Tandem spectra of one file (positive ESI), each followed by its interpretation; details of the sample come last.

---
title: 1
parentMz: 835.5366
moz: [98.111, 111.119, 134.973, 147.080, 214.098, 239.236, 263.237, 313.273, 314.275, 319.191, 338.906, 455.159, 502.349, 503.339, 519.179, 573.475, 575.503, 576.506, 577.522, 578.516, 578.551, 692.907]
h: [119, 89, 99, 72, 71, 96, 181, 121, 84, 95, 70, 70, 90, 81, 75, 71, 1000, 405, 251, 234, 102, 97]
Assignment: Likely formula C43H79O13P ([M+H]+, ion C43H80O13P+). Confidence 0.74. Eluted at 397 s.
Peaks: 577.522 = C37H69O4+; 575.503 = C37H67O4+; 319.191 = C19H27O4+; 313.273 = C19H37O3+; 263.237 = C18H31O+; 239.236 = C16H31O+; 147.080 = C10H11O+

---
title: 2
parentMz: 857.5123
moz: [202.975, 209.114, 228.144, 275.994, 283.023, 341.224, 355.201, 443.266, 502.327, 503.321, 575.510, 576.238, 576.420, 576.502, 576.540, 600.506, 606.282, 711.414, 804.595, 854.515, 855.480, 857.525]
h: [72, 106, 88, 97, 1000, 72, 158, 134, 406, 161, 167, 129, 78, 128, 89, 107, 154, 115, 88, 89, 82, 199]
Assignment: Probably PI 34:2, C43H79O13P, as [M+Na]+. Confidence 0.74. Eluted at 397 s.
Peaks: 711.414 = C36H65NaO10P+; 209.114 = C10H18NaO3+; 202.975 = C6H4O6P+

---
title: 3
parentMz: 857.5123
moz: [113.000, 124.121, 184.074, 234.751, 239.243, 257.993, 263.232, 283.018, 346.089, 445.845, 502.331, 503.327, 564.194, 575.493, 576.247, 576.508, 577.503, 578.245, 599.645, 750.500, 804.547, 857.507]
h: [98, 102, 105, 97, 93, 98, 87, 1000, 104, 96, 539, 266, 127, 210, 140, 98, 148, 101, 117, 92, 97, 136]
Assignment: Probably PI 34:2, C43H79O13P, as [M+Na]+. Confidence 0.74. Eluted at 399 s.
Peaks: 857.507 = precursor; 577.503 = C33H69O7+; 503.327 = C28H49NaO4P+; 283.018 = C6H13NaO9P+

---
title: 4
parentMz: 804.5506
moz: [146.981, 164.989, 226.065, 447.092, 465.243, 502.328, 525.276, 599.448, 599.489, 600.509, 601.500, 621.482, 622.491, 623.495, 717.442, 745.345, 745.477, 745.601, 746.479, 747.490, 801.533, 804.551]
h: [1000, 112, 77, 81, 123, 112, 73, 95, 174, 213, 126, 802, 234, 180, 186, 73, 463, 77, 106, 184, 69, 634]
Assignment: Likely formula C44H80NO8P ([M+Na]+, ion C44H80NNaO8P+). Class: Glycerophospholipids. Confidence 0.79. Eluted at 404 s.
Peaks: 804.551 = precursor; 747.490 = C41H73NaO8P+ loss of C3H7N; 745.477 = C41H71NaO8P+ loss of C3H9N; 717.442 = C39H67NaO8P+ loss of C5H13N; 146.981 = C2H5NaO4P+

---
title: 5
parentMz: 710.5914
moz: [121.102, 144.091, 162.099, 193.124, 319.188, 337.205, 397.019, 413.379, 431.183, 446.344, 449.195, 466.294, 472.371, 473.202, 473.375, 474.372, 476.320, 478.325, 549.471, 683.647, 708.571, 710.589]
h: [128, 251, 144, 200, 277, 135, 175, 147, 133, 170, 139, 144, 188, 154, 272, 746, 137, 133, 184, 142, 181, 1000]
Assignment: Tentative composition C42H80NO7+. Eluted at 404 s.

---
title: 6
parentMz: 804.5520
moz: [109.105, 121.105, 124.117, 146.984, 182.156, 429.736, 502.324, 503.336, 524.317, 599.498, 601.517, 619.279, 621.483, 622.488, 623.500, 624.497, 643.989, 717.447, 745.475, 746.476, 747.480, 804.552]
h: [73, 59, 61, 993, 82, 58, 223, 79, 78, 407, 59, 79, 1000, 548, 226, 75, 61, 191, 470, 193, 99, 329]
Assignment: Likely formula C44H80NO8P ([M+Na]+, ion C44H80NNaO8P+). Class: Glycerophospholipids. Confidence 0.79. Eluted at 405 s.
Peaks: 804.552 = precursor; 745.475 = C41H71NaO8P+ loss of C3H9N; 717.447 = C39H67NaO8P+ loss of C5H13N; 502.324 = C24H50NNaO6P+; 146.984 = C4H4O4P+

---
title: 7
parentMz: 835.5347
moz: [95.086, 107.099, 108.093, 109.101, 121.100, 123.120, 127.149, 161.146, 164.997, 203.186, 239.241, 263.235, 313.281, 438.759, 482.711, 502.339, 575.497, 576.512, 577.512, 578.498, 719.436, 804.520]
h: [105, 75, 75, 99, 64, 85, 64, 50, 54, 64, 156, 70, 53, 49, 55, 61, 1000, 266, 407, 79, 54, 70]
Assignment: Likely formula C43H79O13P ([M+H]+, ion C43H80O13P+). Class: Glycerophospholipids. Confidence 0.80. Eluted at 411 s.
Peaks: 263.235 = C18H31O+; 127.149 = C9H19+; 121.100 = C9H13+; 109.101 = C8H13+; 95.086 = C7H11+

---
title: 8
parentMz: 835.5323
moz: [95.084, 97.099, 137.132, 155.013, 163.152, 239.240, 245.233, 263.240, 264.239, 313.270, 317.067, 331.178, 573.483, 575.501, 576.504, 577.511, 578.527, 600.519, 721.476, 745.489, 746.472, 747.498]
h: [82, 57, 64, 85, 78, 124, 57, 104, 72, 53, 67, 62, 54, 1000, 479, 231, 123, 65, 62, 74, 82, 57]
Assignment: Likely formula C43H79O13P ([M+H]+, ion C43H80O13P+). Class: Glycerophospholipids. Confidence 0.74. Eluted at 412 s.
Peaks: 575.501 = C37H67O4+; 317.067 = C16H13O7+; 137.132 = C10H17+

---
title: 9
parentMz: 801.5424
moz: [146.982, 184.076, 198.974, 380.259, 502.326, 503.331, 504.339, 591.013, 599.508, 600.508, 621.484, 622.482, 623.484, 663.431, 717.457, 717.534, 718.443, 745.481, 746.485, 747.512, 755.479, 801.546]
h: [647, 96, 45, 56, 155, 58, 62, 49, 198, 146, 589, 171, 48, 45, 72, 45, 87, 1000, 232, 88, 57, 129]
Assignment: Losses from the precursor: C4H8 to 745.481, C6H12O6 to 621.484. Eluted at 426 s.

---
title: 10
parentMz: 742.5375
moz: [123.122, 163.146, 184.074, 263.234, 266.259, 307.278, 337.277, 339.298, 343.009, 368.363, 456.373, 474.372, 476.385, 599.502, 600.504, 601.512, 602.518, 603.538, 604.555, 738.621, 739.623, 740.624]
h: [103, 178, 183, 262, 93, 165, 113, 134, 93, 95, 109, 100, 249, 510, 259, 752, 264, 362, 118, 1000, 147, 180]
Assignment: Tentative composition C41H77NO8P+. Confidence 0.83. Eluted at 428 s.
Peaks: 603.538 = C39H71O4+; 599.502 = C39H67O4+; 476.385 = C26H55NO4P+; 474.372 = C26H53NO4P+

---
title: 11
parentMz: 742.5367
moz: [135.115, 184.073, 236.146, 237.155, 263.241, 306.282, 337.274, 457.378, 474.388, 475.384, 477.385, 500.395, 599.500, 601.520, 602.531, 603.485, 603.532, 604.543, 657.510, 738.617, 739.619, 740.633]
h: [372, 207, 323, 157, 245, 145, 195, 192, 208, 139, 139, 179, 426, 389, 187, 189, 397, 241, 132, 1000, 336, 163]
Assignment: Tentative composition C41H77NO8P+. Eluted at 429 s.

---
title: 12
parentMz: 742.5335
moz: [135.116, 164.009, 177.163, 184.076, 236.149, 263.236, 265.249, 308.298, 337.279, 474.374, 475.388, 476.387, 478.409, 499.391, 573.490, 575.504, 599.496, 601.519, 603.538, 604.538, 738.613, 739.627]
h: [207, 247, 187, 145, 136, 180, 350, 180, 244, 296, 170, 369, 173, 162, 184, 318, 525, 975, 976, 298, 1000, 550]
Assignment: Tentative composition C41H77NO8P+. Class: Glycerophospholipids. Confidence 0.74. Eluted at 431 s.
Peaks: 603.538 = C39H71O4+; 601.519 = C39H69O4+; 575.504 = C37H67O4+; 499.391 = C29H56O4P+; 476.387 = C26H55NO4P+; 475.388 = C27H56O4P+; 474.374 = C26H53NO4P+; 263.236 = C18H31O+; 236.149 = C10H22NO5+; 184.076 = C12H10NO+; 177.163 = C13H21+; 164.009 = C4H7NO4P+; 135.116 = C10H15+

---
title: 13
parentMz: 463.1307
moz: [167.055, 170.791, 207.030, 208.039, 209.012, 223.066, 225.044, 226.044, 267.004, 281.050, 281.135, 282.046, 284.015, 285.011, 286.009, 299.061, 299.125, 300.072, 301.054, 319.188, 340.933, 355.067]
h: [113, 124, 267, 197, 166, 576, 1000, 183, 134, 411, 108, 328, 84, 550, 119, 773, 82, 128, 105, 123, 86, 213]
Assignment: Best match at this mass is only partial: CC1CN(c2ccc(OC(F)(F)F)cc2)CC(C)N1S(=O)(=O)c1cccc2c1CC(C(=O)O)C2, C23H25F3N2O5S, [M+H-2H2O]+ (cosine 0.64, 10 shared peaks). Eluted at 432 s.

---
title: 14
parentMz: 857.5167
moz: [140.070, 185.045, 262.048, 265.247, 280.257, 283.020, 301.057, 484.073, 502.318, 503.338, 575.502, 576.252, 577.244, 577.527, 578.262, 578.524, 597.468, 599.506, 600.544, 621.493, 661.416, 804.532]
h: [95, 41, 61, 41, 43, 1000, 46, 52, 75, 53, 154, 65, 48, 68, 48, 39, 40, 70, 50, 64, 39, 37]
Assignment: Probably PI 34:2, C43H79O13P, as [M+Na]+. Confidence 0.74. Eluted at 433 s.
Peaks: 599.506 = C39H67O4+; 577.244 = C26H42O12P+; 301.057 = C12H13O9+; 185.045 = C8H9O5+

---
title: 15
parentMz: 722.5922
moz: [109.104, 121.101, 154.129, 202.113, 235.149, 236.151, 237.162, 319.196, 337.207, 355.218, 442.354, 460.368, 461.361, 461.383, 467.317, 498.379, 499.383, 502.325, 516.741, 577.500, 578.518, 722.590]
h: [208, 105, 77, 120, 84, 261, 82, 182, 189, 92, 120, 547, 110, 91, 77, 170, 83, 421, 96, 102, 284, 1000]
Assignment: Not annotated. Eluted at 435 s.

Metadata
Instrument: maXis
Sample: run type: blank; method: reverse phase C18, ESI positive, maXis Q-TOF
Dataset: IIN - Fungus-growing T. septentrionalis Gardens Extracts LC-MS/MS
